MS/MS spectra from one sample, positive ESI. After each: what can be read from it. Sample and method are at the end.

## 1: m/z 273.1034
moz:273.1032, ab:999, annotation:C18H13N2O+ precursor
moz:255.0929, ab:8, annotation:C18H11N2+ loss of H2O
moz:245.1084, ab:9, annotation:C17H13N2+ loss of CO
moz:104.9932, ab:6
Identity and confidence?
Ion formula probably C18H13N2O+. (p = 0.83). Retention time: 515 s.

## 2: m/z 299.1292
moz:299.1297, ab:999, annotation:C19H15N4+ precursor
moz:271.1108, ab:26
moz:271.0797, ab:98
moz:225.0742, ab:52
moz:211.0585, ab:114
moz:183.0756, ab:37
moz:182.0722, ab:401, annotation:C11H8N3+
moz:170.0719, ab:97, annotation:C10H8N3+
moz:130.0658, ab:60, annotation:C9H8N+
moz:58.0663, ab:30
Best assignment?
Ion formula probably C19H15N4+. (p = 0.58). Retention time: 517 s.

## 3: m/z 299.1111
moz:299.1114, ab:999, annotation:C12H20NaO7+ precursor
moz:271.1111, ab:16
moz:271.0797, ab:62, annotation:C10H16NaO7+ loss of C2H4
moz:270.1036, ab:17
moz:225.0743, ab:45, annotation:C9H14NaO5+ loss of C3H6O2
moz:211.0585, ab:103, annotation:C8H12NaO5+ loss of C4H8O2
moz:182.0721, ab:91
moz:170.0719, ab:35
moz:130.0658, ab:19
moz:58.0663, ab:22
Annotation?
[M+Na]+ of C12H20O7, probably Triethyl citrate, CCOC(=O)CC(O)(CC(=O)OCC)C(=O)OCC. Likely class: Carboxylic acids and derivatives. (p = 0.78). Retention time: 519 s.
Chance of each structure for C12H20O7 [M+Na]+: Triethyl citrate, CCOC(=O)CC(O)(CC(=O)OCC)C(=O)OCC, p=78%; other, p=22%

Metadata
Species: Homo sapiens
Instrument: Q Exactive
This injection: material: cultured cells
Title: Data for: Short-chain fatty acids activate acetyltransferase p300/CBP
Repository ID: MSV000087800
